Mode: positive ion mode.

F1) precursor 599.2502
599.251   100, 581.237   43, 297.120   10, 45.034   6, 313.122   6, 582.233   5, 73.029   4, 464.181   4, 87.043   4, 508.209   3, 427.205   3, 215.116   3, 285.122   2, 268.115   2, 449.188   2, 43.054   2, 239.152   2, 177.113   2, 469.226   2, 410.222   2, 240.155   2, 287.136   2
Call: Ion formula probably C33H35N4O7+. tR 24.0 min.
Annotated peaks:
- 599.251 = precursor
- 581.237 = C33H33N4O6+ (loss of H2O)
- 464.181 = C25H26N3O6+ (loss of C8H9NO)
- 410.222 = C27H28N3O+ (loss of C6H7NO6)
- 313.122 = C22H17O2+
- 287.136 = C11H19N4O5+
- 285.122 = C16H17N2O3+
- 240.155 = C8H22N3O5+
- 215.116 = C13H15N2O+
- 87.043 = C4H7O2+
- 73.029 = C3H5O2+
- 45.034 = C2H5O+
- 43.054 = C3H7+

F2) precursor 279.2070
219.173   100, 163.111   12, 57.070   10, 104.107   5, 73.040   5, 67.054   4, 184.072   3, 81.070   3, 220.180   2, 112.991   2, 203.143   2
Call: By mass alone: 57.070 C4H9+. Ranked ion formulas (unconfirmed): C16H27N2O2+ 0.41. tR 24.1 min.

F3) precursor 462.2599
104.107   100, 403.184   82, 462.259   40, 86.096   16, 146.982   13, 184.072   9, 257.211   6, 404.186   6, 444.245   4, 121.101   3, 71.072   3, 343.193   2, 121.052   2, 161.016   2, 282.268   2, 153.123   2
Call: Likely the lipid LPC 12:0 (C20H42NO7P, [M+Na]+). tR 24.1 min.
Annotated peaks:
- 462.259 = precursor
- 403.184 = C17H33NaO7P+ (loss of C3H9N)
- 257.211 = C15H29O3+
- 146.982 = C2H5NaO4P+
- 104.107 = C5H14NO+
- 86.096 = C5H12N+

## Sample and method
Source: Homo sapiens
MS platform: 6545 Q-TOF LC/MS
Study: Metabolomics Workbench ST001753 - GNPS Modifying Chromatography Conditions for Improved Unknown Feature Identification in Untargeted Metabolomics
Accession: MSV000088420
